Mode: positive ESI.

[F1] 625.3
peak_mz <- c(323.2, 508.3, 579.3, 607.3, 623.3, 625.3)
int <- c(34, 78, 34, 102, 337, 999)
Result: Ion formula probably C26H46N6NaO10+. It comes off at 4.3 min.

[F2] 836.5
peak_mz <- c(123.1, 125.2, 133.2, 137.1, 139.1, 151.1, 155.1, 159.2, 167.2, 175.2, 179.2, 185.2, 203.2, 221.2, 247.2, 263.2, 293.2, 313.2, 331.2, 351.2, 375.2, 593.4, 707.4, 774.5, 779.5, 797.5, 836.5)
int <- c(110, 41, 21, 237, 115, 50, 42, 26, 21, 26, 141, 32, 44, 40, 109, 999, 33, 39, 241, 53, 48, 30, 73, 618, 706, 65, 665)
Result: Ion formula probably C41H74NO16+. This ion alone may not settle the call. It comes off at 9.7 min.

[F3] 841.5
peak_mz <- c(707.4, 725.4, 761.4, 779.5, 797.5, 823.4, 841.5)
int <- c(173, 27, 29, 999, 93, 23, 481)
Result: Ion C41H70NaO16+, likely [M+Na]+ of C41H70O16; structure open. (p = 0.78). It comes off at 9.7 min.
Possible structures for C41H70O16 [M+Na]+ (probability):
COC1CC(CC2OC(O)(C(O)C(=O)O)C(C)C(OC)C2(C)OC)OC2(OC(C)(C3CCC(C4CCC(C5OC(C)(O)C(C)C(O)C5C)O4)O3)C(OC)C2C)C1C: 0.45
other: 0.55

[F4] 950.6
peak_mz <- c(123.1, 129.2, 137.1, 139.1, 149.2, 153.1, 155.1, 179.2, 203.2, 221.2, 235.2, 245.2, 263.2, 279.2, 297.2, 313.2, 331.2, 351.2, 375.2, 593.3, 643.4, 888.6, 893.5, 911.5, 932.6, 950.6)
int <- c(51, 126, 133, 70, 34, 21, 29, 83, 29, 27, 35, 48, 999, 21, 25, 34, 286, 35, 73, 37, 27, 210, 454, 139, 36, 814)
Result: Ion formula probably C47H84NO18+. This ion alone may not settle the call. It comes off at 12.2 min.

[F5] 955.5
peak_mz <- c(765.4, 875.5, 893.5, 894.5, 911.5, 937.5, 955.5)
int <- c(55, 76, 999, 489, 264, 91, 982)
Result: Likely COC1CCC(OC2C(C)C(C3CCC(C4CCC(C5(C)OC6(OC(CC7OC(O)(C(O)C(=O)O)C(C)C(O)C7(C)OC)CC(OC)C6C)C(C)C5OC)O4)O3)OC(C)(O)C2C)OC1C or a close isomer (C47H80O18, [M+Na]+). Class: Organooxygen compounds. (p = 0.84). It comes off at 12.3 min.
Possible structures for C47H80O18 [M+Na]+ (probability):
COC1CCC(OC2C(C)C(C3CCC(C4CCC(C5(C)OC6(OC(CC7OC(O)(C(O)C(=O)O)C(C)C(O)C7(C)OC)CC(OC)C6C)C(C)C5OC)O4)O3)OC(C)(O)C2C)OC1C: 0.36
COC1CCC(OC2C(C)C(C3CCC(C4CCC(C5(C)OC6(OC(CC7OC(O)(C(O)C(=O)O)C(C)C(OC)C7(C)O)CC(OC)C6C)C(C)C5OC)O4)O3)OC(C)(O)C2C)OC1C: 0.26
other: 0.38

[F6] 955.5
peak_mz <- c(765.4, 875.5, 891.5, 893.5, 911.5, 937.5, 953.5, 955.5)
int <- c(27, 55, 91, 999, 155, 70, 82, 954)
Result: Likely COC1CCC(OC2C(C)C(C3CCC(C4CCC(C5(C)OC6(OC(CC7OC(O)(C(O)C(=O)O)C(C)C(O)C7(C)OC)CC(OC)C6C)C(C)C5OC)O4)O3)OC(C)(O)C2C)OC1C or a close isomer (C47H80O18, [M+Na]+). Class: Organooxygen compounds. (p = 0.86). It comes off at 13.2 min.
Possible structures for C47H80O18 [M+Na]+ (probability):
COC1CCC(OC2C(C)C(C3CCC(C4CCC(C5(C)OC6(OC(CC7OC(O)(C(O)C(=O)O)C(C)C(O)C7(C)OC)CC(OC)C6C)C(C)C5OC)O4)O3)OC(C)(O)C2C)OC1C: 0.26
COC1CCC(OC2C(C)C(C3CCC(C4CCC(C5(C)OC6(OC(CC7OC(O)(C(O)C(=O)O)C(C)C(OC)C7(C)O)CC(OC)C6C)C(C)C5OC)O4)O3)OC(C)(O)C2C)OC1C: 0.26
other: 0.48

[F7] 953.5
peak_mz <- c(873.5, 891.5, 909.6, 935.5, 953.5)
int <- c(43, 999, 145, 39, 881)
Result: Ion formula probably C48H82NaO17+. (p = 0.69). It comes off at 14.4 min.
Possible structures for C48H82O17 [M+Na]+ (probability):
COC1CCC(OC2(C)C(CC3CC(OC)C(C)C4(O3)OC(C)(C3CCC(C5CCC(C6OC(C)(O)C(C)C(O)C6C)O5)O3)C(OC)C4C)OC(O)(C(C)C(=O)O)C(C)C2OC)OC1C: 0.09
COC1CCC(OC2C(C)C(C3CCC(C4CCC(C5(C)OC6(OC(CC7OC(O)(C(C)C(=O)O)C(C)C(OC)C7(C)OC)CC(O)C6C)C(C)C5OC)O4)O3)OC(C)(O)C2C)OC1C: 0.05
other: 0.86

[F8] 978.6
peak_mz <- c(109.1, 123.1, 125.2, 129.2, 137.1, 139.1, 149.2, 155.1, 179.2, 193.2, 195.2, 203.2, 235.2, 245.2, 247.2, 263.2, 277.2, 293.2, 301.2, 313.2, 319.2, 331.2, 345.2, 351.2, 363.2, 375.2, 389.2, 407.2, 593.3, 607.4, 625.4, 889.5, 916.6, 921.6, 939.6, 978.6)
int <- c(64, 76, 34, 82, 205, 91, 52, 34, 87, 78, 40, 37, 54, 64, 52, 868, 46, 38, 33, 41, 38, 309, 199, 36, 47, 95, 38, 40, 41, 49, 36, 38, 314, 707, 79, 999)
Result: Ion formula probably C49H88NO18+. Class: Organooxygen compounds. This ion alone may not settle the call. (p = 0.76). It comes off at 14.5 min.

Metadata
Organism or sample type: Streptomyces sp.
Sample metadata: medium: R5A; strain: SCSIO 001680 (strain 63); material: culture supernatant and cell pellet extract; time: 12 days; method: positive mode LC-MS/MS
Data set: Streptomyces sp. SCSIO 001680 associated with nudibranch
